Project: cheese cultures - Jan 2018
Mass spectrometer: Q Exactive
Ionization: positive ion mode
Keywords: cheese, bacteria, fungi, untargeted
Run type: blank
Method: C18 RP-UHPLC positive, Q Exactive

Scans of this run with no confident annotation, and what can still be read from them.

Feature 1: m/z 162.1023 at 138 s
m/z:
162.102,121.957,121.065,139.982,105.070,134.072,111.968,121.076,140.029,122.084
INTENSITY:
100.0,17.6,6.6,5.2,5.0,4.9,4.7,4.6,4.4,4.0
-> Precursor loses C2H4 to 134.072. Tentative composition C9H12N3+. The call may need more than this one scan.

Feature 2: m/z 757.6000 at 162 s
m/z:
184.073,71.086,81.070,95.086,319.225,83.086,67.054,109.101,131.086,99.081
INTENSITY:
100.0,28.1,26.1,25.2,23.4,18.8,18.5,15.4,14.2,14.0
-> By mass alone: 95.086 C7H11+, 81.070 C6H9+, 71.086 C5H11+.

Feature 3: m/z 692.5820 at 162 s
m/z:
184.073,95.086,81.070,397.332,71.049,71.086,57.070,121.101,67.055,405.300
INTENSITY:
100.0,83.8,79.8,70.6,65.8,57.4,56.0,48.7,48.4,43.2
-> By mass alone: 95.086 C7H11+, 81.070 C6H9+, 71.049 C4H7O+.

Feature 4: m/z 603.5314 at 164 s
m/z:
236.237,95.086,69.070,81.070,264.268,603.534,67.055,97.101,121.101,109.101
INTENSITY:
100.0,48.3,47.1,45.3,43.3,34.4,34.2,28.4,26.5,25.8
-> The ion is C39H71O4+. Estimated probability 1.00.

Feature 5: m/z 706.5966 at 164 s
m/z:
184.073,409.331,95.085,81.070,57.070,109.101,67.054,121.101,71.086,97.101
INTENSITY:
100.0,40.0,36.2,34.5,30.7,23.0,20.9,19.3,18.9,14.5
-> By mass alone: 95.085 C7H11+, 81.070 C6H9+, 57.070 C4H9+.

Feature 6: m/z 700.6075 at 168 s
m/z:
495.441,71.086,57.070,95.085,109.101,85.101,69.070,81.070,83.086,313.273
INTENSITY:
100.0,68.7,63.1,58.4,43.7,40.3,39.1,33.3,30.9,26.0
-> Tentative composition C41H82NO7+.

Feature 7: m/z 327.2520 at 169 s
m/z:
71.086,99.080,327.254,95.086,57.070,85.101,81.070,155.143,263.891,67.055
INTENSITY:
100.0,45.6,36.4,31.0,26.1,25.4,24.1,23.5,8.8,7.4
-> Tentative composition C19H35O4+. Estimated probability 0.84.

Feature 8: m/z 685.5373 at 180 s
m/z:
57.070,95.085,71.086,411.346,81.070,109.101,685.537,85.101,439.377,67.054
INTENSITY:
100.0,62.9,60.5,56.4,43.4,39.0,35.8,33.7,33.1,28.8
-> C41H74NaO6+; most likely C41H74O6 as [M+Na]+. No structure assigned. Class: Glycerolipids. Estimated probability 0.81.

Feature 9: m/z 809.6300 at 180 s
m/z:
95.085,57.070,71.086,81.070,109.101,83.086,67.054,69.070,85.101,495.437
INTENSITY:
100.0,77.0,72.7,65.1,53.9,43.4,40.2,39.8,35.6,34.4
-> By mass alone: 95.085 C7H11+, 71.086 C5H11+, 57.070 C4H9+.

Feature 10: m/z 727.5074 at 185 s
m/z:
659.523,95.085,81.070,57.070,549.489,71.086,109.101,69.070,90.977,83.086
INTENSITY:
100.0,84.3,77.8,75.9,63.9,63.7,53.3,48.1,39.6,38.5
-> By mass alone: 95.085 C7H11+, 81.070 C6H9+, 57.070 C4H9+.

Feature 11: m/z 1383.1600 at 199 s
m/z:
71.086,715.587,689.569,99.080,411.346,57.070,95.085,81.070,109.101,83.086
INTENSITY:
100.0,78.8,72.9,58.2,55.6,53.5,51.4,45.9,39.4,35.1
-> By mass alone: 95.085 C7H11+, 71.086 C5H11+, 57.070 C4H9+.

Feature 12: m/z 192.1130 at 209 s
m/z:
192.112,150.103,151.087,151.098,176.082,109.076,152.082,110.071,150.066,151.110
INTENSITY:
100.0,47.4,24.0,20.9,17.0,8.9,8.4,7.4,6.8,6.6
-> Precursor loses C2H2O to 150.103, C3H6 to 150.066. By mass alone: 109.076 C6H9N2+.

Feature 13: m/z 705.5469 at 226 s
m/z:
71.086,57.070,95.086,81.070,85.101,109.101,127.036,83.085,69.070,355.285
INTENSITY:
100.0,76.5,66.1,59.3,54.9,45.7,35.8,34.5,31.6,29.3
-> Tentative composition C41H78KO6+.

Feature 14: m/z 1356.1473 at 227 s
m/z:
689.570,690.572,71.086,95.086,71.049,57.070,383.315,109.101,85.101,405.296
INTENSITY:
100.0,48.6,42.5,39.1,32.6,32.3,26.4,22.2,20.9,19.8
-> The ion is C82H156NaO12+. Class: Glycerolipids. This ion alone may not settle the call. Estimated probability 0.98.

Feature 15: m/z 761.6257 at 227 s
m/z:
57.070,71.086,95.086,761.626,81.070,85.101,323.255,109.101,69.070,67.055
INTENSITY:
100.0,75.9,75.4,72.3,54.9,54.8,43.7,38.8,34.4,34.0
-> By mass alone: 95.086 C7H11+, 71.086 C5H11+, 57.070 C4H9+.

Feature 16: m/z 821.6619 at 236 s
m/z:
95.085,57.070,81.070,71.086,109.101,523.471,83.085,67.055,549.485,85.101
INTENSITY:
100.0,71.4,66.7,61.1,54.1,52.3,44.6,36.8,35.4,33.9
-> Tentative composition C51H90NaO6+.

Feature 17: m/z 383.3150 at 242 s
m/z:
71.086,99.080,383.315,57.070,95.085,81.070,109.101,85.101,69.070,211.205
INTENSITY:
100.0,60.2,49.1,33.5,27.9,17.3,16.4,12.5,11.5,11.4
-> C23H43O4+; most likely C23H44O5 as [M+H-H2O]+. No structure assigned. Estimated probability 0.72.

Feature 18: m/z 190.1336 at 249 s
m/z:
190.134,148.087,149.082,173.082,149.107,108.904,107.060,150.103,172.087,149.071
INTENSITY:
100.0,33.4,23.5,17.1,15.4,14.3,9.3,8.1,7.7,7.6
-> Precursor loses C3H6 to 148.087. Tentative composition C11H16N3+.

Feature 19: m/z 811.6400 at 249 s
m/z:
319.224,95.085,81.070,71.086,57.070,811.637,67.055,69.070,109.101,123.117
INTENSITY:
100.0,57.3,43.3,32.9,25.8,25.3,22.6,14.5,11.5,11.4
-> By mass alone: 95.085 C7H11+, 81.070 C6H9+, 71.086 C5H11+.

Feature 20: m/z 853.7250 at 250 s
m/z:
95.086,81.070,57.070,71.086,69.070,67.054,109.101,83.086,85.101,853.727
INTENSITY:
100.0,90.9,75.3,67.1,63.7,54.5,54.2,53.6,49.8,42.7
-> C53H98NaO6+; most likely C53H98O6 as [M+Na]+. No structure assigned. Class: Glycerolipids. Estimated probability 0.72.

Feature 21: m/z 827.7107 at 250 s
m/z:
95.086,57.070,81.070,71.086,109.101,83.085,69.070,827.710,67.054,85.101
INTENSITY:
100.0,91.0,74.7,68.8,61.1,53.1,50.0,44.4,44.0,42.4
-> C51H96NaO6+; most likely C51H96O6 as [M+Na]+. No structure assigned. Class: Glycerolipids. Estimated probability 0.86.

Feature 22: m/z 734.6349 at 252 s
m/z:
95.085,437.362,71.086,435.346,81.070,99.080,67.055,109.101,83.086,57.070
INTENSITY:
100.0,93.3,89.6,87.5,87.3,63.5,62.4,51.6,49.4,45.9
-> By mass alone: 95.085 C7H11+, 81.070 C6H9+, 71.086 C5H11+.

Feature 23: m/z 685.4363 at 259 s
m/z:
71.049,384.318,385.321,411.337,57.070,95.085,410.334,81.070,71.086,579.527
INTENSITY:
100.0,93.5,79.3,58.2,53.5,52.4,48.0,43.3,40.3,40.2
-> Likely Tris(2,4-di-tert-butylphenyl)phosphate, CC(C)(C)c1ccc(OP(=O)(Oc2ccc(C(C)(C)C)cc2C(C)(C)C)Oc2ccc(C(C)(C)C)cc2C(C)(C)C)c(C(C)(C)C)c1 (C42H63O4P, [M+Na]+). This ion alone may not settle the call. Estimated probability 0.74.

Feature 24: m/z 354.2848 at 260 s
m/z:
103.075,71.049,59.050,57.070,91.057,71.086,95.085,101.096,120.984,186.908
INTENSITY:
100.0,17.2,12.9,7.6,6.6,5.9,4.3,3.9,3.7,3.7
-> Tentative composition C17H40NO6+. Estimated probability 0.63.

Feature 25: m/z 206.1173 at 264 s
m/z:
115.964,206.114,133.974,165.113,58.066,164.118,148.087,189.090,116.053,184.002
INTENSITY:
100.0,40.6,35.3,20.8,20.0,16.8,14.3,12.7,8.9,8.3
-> Precursor loses NH3 to 189.090. Tentative composition C12H16NO2+. The call may need more than this one scan.

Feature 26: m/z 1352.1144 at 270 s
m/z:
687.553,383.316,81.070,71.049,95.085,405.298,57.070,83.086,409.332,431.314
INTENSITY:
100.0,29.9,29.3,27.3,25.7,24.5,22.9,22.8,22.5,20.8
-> The ion is C82H152NaO12+. This ion alone may not settle the call. Estimated probability 0.98.

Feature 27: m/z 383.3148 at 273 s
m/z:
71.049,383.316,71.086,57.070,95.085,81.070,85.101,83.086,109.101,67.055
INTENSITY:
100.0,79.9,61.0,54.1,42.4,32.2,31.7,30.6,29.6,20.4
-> C23H43O4+; most likely C23H44O5 as [M+H-H2O]+. No structure assigned. Estimated probability 0.82.

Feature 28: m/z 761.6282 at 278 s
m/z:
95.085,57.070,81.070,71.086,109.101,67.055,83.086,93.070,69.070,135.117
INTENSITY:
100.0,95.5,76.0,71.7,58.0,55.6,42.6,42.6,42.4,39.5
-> By mass alone: 95.085 C7H11+, 81.070 C6H9+, 57.070 C4H9+.

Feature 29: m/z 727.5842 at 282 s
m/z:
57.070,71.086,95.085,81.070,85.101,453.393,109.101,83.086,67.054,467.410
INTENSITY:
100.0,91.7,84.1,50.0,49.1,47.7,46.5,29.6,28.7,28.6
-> Tentative composition C44H80NaO6+.

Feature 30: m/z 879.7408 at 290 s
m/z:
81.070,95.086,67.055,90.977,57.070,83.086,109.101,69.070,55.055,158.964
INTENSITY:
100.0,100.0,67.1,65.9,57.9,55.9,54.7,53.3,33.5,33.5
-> C55H100NaO6+; most likely C55H100O6 as [M+Na]+. No structure assigned. Estimated probability 0.85.

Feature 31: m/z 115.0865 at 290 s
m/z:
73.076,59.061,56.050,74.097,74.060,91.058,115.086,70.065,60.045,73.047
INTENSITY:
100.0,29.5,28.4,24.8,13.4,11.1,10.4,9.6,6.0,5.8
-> Precursor loses C2H2O to 73.076. C5H11N2O+; most likely C5H10N2O as [M+H]+. No structure assigned. Estimated probability 0.88.
Ranked candidates for C5H10N2O [M+H]+: N-(1-aminopropylidene)acetamide, CCC(N)=NC(C)=O: 0.06 | N-ethanimidoyl-N-methylacetamide, CC(=N)N(C)C(C)=O: 0.05 | something else: 0.89

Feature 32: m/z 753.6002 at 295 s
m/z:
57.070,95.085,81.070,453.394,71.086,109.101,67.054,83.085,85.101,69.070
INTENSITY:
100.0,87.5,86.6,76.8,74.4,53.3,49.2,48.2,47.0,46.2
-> By mass alone: 95.085 C7H11+, 81.070 C6H9+, 57.070 C4H9+. Tentative formulas, best first: C48H81O6+, score 0.26; C43H81N2O8+, score 0.09.

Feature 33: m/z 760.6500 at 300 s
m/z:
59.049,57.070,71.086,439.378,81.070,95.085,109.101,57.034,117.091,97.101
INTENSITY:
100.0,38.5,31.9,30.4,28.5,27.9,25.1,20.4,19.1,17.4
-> By mass alone: 71.086 C5H11+, 59.049 C3H7O+, 57.070 C4H9+.

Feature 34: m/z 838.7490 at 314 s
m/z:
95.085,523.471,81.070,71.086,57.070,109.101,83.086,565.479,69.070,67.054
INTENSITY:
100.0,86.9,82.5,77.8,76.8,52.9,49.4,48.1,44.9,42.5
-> C51H100NO7+; most likely C51H96O7 as [M+NH4]+. No structure assigned. Estimated probability 0.74.
